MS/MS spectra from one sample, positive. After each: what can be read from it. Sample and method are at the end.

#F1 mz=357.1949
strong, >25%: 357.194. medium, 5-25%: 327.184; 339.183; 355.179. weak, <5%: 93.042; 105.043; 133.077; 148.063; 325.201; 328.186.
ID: Losses from the precursor: H2O to 339.183, CH2O to 327.184. Candidate ion formulas, none certain: C17H30N2O4P+, score 0.33. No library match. Observed at 236 s.

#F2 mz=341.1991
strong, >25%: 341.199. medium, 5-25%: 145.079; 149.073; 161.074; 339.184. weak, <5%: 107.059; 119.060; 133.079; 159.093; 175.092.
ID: Small ions: 119.060 C7H7N2+. Formula: undetermined. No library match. Observed at 256 s.

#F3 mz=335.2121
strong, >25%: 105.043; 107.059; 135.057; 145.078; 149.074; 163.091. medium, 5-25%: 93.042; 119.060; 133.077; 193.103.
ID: Small ions: 119.060 C7H7N2+. Formula: undetermined. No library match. Observed at 259 s.

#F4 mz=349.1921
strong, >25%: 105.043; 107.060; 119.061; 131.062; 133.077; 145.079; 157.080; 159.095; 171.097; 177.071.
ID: Small ions: 119.061 C7H7N2+. Formula: undetermined. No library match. Observed at 238 s.

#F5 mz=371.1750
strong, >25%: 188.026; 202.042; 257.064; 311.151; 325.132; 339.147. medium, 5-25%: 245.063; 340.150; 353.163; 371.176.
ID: Losses from the precursor: CH4O to 339.147, C2H6O to 325.132. Formula: undetermined. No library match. Observed at 233 s.

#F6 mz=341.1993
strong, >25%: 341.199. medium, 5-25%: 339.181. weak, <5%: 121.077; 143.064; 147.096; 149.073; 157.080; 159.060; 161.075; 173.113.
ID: Formula: undetermined. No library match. Observed at 254 s.

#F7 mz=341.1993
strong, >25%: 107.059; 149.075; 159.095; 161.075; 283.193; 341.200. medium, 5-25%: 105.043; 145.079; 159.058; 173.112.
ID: Formula: undetermined. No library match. Observed at 251 s.

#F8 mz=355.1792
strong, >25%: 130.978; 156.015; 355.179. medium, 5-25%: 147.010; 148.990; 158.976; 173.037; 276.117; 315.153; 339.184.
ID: Formula: undetermined. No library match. Observed at 255 s.

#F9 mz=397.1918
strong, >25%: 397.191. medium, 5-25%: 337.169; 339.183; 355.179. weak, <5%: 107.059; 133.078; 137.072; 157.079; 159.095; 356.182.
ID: Losses from the precursor: C2H4O2 to 337.169. Formula: undetermined. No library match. Observed at 243 s.

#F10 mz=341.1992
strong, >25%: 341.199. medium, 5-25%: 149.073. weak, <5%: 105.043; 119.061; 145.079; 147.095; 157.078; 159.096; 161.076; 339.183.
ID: Formula: undetermined. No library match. Observed at 253 s.

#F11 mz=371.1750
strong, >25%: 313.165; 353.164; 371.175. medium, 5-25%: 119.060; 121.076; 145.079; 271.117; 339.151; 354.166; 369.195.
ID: Losses from the precursor: H2O to 353.164. Small ions: 119.060 C7H7N2+. Formula: undetermined. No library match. Observed at 238 s.

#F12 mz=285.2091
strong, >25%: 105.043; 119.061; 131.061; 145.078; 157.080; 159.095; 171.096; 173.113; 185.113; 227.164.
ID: Small ions: 119.061 C7H7N2+. Formula: undetermined. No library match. Observed at 248 s.

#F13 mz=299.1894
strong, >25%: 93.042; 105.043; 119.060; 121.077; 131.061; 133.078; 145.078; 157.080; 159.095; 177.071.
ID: Formula: undetermined. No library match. Observed at 245 s.

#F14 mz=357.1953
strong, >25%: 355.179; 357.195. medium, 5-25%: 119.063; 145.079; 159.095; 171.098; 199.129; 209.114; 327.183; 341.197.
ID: Losses from the precursor: CH2O to 327.183. Candidate ion formulas, none certain: C17H30N2O4P+, score 0.10. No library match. Observed at 240 s.

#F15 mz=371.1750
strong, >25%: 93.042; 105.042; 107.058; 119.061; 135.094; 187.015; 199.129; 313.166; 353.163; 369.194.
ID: Losses from the precursor: H2O to 353.163. Small ions: 119.061 C7H7N2+. Formula: undetermined. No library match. Observed at 240 s.

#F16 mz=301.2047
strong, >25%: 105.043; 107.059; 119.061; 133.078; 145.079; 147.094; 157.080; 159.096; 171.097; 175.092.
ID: Formula: undetermined. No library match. Observed at 239 s.

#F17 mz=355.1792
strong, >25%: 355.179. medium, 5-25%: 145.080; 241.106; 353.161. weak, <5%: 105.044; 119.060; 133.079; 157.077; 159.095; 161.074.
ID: Formula: undetermined. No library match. Observed at 249 s.

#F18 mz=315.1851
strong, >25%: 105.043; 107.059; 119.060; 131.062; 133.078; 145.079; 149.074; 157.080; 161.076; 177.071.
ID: Small ions: 119.060 C7H7N2+. Formula: undetermined. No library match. Observed at 252 s.

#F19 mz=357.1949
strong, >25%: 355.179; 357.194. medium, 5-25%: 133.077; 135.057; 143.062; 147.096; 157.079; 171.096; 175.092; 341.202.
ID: Candidate ion formulas, none certain: C17H30N2O4P+, score 0.25. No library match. Observed at 242 s.

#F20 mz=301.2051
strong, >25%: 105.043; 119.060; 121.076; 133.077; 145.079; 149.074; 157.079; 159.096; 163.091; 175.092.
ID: Formula: undetermined. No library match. Observed at 254 s.

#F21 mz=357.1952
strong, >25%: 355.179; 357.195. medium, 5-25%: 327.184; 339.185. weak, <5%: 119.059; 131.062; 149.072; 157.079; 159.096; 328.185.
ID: Losses from the precursor: H2O to 339.185, CH2O to 327.184. Formula: undetermined. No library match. Observed at 238 s.

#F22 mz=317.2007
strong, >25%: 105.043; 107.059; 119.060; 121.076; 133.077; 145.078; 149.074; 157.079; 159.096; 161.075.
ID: Small ions: 119.060 C7H7N2+. Formula: undetermined. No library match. Observed at 242 s.

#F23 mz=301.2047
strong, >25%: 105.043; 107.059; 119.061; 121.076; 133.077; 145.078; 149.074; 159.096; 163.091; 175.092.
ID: Formula: undetermined. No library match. Observed at 252 s.

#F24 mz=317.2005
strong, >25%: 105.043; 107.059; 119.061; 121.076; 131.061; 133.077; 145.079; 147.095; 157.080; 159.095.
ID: Small ions: 119.061 C7H7N2+. Formula: undetermined. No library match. Observed at 240 s.

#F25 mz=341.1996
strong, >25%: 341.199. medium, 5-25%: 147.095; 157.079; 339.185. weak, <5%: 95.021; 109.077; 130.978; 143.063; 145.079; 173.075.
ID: Small ions: 109.077 C6H9N2+. Formula: undetermined. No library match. Observed at 243 s.

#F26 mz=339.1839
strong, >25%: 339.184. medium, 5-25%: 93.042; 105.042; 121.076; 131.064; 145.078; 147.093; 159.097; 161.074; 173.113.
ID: Formula: undetermined. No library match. Observed at 237 s.

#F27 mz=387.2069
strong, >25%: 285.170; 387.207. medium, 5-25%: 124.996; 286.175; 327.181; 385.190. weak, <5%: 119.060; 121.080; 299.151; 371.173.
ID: Small ions: 119.060 C7H7N2+. Formula: undetermined. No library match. Observed at 252 s.

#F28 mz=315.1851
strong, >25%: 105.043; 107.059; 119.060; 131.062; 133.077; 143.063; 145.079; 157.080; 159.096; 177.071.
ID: Small ions: 119.060 C7H7N2+. Formula: undetermined. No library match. Observed at 255 s.

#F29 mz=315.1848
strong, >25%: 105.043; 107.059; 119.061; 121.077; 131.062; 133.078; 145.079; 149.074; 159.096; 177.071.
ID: Small ions: 119.061 C7H7N2+. Formula: undetermined. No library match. Observed at 244 s.

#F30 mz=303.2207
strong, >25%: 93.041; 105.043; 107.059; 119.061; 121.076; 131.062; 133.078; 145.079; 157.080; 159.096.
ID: Formula: undetermined. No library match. Observed at 243 s.

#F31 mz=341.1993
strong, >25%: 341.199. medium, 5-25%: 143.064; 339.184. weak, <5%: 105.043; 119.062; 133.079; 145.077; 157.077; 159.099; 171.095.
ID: Formula: undetermined. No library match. Observed at 241 s.

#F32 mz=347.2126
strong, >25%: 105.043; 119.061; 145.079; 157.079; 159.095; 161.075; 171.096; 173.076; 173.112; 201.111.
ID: Small ions: 119.061 C7H7N2+. Formula: undetermined. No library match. Observed at 235 s.

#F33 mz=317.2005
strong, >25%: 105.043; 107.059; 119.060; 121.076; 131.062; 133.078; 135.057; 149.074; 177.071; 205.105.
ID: Small ions: 119.060 C7H7N2+. Formula: undetermined. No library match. Observed at 245 s.

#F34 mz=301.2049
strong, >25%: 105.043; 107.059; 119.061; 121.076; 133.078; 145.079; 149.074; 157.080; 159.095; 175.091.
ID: Formula: undetermined. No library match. Observed at 259 s.

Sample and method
Source: Sarcophyton glaucum
Instrument: maXis
Preparation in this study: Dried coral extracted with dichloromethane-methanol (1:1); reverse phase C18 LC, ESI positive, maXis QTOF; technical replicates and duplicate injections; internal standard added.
Setting: Turtle Cove
Extract: dichloromethane-methanol (1:1)
Method: C18 reverse phase, ESI positive, maXis
Strain: S. glaucum clade D
Latitude and longitude as deposited: 7.08 N, 134.26 E
Material: soft coral crude extract
Project: Sarcophyton coral samples from Palau
Accession: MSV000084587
